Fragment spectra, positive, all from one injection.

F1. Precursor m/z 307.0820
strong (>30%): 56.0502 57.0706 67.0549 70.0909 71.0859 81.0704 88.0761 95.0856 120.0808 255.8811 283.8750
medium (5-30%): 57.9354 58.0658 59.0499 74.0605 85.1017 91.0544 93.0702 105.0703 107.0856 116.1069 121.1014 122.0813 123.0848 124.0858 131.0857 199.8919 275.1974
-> Best ion formula, uncertain: C16H11N4O3+. The call may need more than this one scan. It comes off at 327 s.

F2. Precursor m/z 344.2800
strong (>30%): 67.0548 [C5H7+] 69.0705 [C5H9+] 79.0545 [C6H7+] 81.0704 [C6H9+] 95.0493 [C6H7O+] 109.0651 [C7H9O+] 123.0806 [C8H11O+] 241.2342 291.1971 328.1805 329.1877
medium (5-30%): 55.0550 [C4H7+] 57.0341 [C3H5O+] 71.0497 [C4H7O+] 81.0341 [C5H5O+] 83.0497 [C5H7O+] 86.0968 [C5H12N+] 91.0545 [C7H7+] 93.0704 [C7H9+] 95.0856 [C7H11+] 99.0808 [C6H11O+] 105.0701 [C8H9+] 107.0492 [C7H7O+] 107.0860 [C8H11+] 121.1012 [C9H13+] 131.0852 [C10H11+] 237.1395 240.2319 [C15H30NO+ (loss of C4H8O3)]
-> Best ion formula, uncertain: C19H38NO4+. (p = 0.87). It comes off at 326 s.

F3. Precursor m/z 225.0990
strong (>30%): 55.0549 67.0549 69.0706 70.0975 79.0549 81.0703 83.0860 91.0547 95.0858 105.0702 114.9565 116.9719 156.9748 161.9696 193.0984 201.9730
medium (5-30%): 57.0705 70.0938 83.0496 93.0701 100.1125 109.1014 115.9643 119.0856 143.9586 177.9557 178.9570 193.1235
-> Small ions: 109.1014 C8H13+, 105.0702 C8H9+, 100.1125 C6H14N+, 95.0858 C7H11+, 93.0701 C7H9+, 91.0547 C7H7+, 83.0860 C6H11+, 81.0703 C6H9+, 79.0549 C6H7+, 69.0706 C5H9+, 67.0549 C5H7+, 57.0705 C4H9+, 55.0549 C4H7+. Often a marker: 91.0547 (benzyl or tropylium); isomers are possible. No confident formula. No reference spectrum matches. It comes off at 327 s.

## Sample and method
Organism or sample type: Papio
Mass spectrometer: Q Exactive
Study design: Targeted PRM metabolomics of blood from baboons, some infected with Trypanosoma cruzi (Chagas disease), sampled at several time points after infection. Runs include blanks, pooled QCs and a standard mix.
Preparation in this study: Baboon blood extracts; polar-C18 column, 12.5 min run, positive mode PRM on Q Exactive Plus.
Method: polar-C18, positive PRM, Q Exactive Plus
Material: blood
Project: Massive UTEP BB Pos PRM 04192019
Accession: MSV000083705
